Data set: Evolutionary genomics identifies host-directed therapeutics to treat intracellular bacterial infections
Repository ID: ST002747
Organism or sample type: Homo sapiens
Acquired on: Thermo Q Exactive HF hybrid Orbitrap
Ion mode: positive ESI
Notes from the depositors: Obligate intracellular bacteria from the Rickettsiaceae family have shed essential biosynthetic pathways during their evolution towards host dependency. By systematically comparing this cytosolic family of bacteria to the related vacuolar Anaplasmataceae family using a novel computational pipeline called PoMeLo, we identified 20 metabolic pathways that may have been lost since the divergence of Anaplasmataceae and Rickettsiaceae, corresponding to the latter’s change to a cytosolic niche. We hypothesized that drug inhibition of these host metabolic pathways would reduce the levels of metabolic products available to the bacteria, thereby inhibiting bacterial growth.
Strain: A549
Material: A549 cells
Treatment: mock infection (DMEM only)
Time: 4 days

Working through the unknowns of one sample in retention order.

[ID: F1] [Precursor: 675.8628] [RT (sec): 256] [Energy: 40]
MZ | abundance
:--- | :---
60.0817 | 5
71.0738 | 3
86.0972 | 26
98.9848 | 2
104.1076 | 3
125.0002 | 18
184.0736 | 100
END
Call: Small ions: 86.0972 C5H12N+, 60.0817 C3H10N+. No confident formula. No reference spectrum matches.

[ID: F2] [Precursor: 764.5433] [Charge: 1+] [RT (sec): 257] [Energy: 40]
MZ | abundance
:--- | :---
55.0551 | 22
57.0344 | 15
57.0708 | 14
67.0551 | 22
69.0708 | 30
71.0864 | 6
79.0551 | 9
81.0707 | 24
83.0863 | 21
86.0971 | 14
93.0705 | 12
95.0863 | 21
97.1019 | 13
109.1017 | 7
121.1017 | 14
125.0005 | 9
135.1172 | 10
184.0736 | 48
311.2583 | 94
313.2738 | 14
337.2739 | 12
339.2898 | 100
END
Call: Ion formula C40H79NO10P+; adduct and structure open.
Fragment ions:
184.0736 C5H15NO4P+
135.1172 C10H15+
125.0005 C2H6O4P+
121.1017 C9H13+
109.1017 C8H13+
97.1019 C7H13+
95.0863 C7H11+
93.0705 C7H9+
83.0863 C6H11+
81.0707 C6H9+
79.0551 C6H7+
71.0864 C5H11+
69.0708 C5H9+
67.0551 C5H7+
57.0708 C4H9+
57.0344 C3H5O+
55.0551 C4H7+

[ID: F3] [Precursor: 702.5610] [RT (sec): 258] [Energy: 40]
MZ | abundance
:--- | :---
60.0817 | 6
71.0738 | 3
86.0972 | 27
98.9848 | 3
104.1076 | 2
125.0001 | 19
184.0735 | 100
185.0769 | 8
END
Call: [M+H]+ of SM 34:2;O2, C39H77N2O6P. What was isolated is the M+1 isotope of that ion. The spectrum may be mixed.

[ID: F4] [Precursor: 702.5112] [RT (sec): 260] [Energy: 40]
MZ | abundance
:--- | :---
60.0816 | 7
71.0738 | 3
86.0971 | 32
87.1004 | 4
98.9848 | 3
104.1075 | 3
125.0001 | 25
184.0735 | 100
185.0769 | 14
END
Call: Small ions: 86.0971 C5H12N+, 60.0816 C3H10N+. No confident formula. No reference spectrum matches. The spectrum may be mixed.

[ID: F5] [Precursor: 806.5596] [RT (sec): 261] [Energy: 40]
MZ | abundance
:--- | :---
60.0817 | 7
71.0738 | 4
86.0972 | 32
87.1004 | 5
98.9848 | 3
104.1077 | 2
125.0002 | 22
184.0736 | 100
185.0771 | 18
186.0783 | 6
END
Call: Probably PC 38:7, C46H78NO8P, as [M+H]+. What was isolated is the M+2 isotope of that ion.

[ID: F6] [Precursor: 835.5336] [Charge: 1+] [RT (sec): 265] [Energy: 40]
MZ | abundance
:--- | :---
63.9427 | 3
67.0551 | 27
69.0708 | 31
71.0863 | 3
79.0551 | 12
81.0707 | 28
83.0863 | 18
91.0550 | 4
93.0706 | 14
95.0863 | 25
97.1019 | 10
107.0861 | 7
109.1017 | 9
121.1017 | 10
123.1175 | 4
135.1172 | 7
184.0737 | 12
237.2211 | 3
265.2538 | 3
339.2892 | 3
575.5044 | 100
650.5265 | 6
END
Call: Ion formula C43H80O13P+; adduct and structure open.
Fragment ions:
184.0737 C9H12O4+•
135.1172 C10H15+
121.1017 C9H13+
109.1017 C8H13+
107.0861 C8H11+
97.1019 C7H13+
95.0863 C7H11+
93.0706 C7H9+
91.0550 C7H7+
83.0863 C6H11+
81.0707 C6H9+
79.0551 C6H7+
69.0708 C5H9+
67.0551 C5H7+

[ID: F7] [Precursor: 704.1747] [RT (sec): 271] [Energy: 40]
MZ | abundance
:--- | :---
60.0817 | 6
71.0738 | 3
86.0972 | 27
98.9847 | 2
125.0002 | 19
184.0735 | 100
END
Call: Small ions: 86.0972 C5H12N+, 60.0817 C3H10N+. Candidate ion formulas, none certain: C34H35KNO13+ (score 0.20, explains 100%). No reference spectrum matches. The spectrum may be mixed.

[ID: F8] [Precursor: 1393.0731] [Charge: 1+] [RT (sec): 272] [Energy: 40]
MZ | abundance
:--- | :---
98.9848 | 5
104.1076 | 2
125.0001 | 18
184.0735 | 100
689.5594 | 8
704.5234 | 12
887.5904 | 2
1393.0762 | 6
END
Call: Probably PC O-30:2, C38H74NO7P, as [2M+NH4]+. Another ion of the same compound would help confirm this.
Fragment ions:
1393.0762 C76H152N3O14P2+ (precursor)
125.0001 C2H6O4P+
98.9848 H4O4P+

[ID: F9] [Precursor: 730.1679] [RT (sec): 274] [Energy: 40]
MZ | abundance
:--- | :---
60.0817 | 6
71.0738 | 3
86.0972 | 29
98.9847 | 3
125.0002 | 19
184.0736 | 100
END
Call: Small ions: 86.0972 C5H12N+, 60.0817 C3H10N+. Candidate ion formulas, none certain: C37H33NO13P+ (score 0.14, explains 100%); C42H29NNaO10+ (score 0.10, explains 100%). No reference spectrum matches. The spectrum may be mixed.

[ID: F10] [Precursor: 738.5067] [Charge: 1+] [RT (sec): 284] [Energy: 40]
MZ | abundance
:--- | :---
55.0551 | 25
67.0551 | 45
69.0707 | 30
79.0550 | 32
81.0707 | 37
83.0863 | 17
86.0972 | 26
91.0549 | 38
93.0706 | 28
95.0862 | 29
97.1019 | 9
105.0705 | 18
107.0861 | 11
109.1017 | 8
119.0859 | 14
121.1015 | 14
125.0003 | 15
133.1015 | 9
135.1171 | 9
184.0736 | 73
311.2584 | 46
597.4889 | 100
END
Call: Ion formula C41H73NO8P+; adduct and structure open.
Fragment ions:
184.0736 C5H15NO4P+
135.1171 C10H15+
133.1015 C10H13+
125.0003 C2H6O4P+
121.1015 C9H13+
119.0859 C9H11+
109.1017 C8H13+
107.0861 C8H11+
105.0705 C8H9+
97.1019 C7H13+
95.0862 C7H11+
93.0706 C7H9+
91.0549 C7H7+
86.0972 C5H12N+
83.0863 C6H11+
81.0707 C6H9+
79.0550 C6H7+
69.0707 C5H9+
67.0551 C5H7+
55.0551 C4H7+

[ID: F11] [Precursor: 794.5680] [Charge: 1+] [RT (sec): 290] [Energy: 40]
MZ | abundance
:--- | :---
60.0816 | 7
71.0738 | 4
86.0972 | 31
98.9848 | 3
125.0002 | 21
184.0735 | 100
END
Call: Ion formula probably C45H81NO8P+.
Fragment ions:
184.0735 C5H15NO4P+
125.0002 C2H6O4P+
86.0972 C5H12N+
60.0816 C3H10N+

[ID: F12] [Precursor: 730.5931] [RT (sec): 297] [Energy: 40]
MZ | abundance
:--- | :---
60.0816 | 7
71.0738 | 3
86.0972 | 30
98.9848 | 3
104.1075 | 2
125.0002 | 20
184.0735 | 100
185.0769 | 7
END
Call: [M+H]+ of SM 36:2;O2, C41H81N2O6P. What was isolated is the M+1 isotope of that ion. The spectrum may be mixed.

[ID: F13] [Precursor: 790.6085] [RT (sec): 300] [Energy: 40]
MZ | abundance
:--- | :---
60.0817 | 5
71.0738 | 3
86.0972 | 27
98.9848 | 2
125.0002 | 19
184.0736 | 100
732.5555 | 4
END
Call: Small ions: 86.0972 C5H12N+, 60.0817 C3H10N+. No confident formula. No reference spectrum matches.

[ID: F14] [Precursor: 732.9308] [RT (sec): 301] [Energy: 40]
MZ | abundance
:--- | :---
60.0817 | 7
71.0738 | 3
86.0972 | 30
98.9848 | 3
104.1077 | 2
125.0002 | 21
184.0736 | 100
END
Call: Small ions: 86.0972 C5H12N+, 60.0817 C3H10N+. No confident formula. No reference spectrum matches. The spectrum may be mixed.

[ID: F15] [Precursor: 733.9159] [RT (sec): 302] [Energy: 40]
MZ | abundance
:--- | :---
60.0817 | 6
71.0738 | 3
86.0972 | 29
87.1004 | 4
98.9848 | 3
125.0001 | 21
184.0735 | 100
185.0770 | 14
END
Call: Small ions: 86.0972 C5H12N+, 60.0817 C3H10N+. No confident formula. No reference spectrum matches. The spectrum may be mixed.
